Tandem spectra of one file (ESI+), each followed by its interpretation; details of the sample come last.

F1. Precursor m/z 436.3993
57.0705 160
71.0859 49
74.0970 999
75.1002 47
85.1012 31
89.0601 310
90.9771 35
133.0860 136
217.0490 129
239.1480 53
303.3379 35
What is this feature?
Peaks explained: 71.0859 C5H11+, 57.0705 C4H9+. Ion formula probably C24H54NO5+. Estimated probability 0.87. Elutes at 5.4 min.

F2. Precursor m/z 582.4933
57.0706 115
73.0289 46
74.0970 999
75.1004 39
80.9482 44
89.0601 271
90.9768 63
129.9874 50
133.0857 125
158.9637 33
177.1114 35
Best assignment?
Main product ions: 73.0289 C3H5O2+, 57.0706 C4H9+. Ion formula probably C31H68NO8+. Estimated probability 0.66. Elutes at 5.4 min.

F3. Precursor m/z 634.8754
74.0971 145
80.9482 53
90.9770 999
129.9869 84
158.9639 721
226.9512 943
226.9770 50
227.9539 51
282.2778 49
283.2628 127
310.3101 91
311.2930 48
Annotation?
Likely inorganic or metal-containing ion. This scan alone may not settle the call. Estimated probability 0.78. Elutes at 5.4 min.

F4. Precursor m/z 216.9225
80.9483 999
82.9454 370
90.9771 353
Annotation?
Probably not a sample metabolite as such: salt cluster ion, C2O2ClF3Na3+. Estimated probability 0.97. Elutes at 5.4 min.

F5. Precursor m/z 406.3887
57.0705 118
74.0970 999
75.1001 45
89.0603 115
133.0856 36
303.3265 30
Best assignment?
Ion formula probably C23H52NO4+. Estimated probability 0.78. Elutes at 5.4 min.

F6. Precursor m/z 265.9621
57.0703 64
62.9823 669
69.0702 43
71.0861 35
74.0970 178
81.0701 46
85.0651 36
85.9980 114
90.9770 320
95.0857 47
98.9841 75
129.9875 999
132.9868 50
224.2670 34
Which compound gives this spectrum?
Likely inorganic or metal-containing ion. Estimated probability 0.80. Elutes at 5.4 min.

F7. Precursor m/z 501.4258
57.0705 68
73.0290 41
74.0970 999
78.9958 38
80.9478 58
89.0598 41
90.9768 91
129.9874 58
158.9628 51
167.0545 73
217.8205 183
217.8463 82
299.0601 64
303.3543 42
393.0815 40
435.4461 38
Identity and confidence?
Formula candidates: C28H57N2O5+, score 0.27. Low-mass fragments fit 74.0970 C4H12N+. Elutes at 5.4 min.

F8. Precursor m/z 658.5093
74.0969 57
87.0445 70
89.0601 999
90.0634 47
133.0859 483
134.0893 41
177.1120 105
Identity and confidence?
Fragments: 177.1120 C8H17O4+, 133.0859 C6H13O3+, 89.0601 C4H9O2+. C33H72NO11+; most likely C33H68O11 as [M+NH4]+. No structure assigned. Estimated probability 0.77. Elutes at 5.4 min.
Structure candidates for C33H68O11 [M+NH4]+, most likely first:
C13-Alcohol-10-ethoxylate, CCCCCCCCCCCCCOCCOCCOCCOCCOCCOCCOCCOCCOCCOCCO: 0.23
CCCCCCCCCCCC(C)OCCOCCOCCOCCOCCOCCOCCOCCOCCOCCO: 0.20
CC(C)CCCCCCCCCCOCCOCCOCCOCCOCCOCCOCCOCCOCCOCCO: 0.05
not listed: 0.52

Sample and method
Acquired on: Q Exactive HF
Run type: blank
Project: Tuebingen Forest Soil Meta-Metabolome
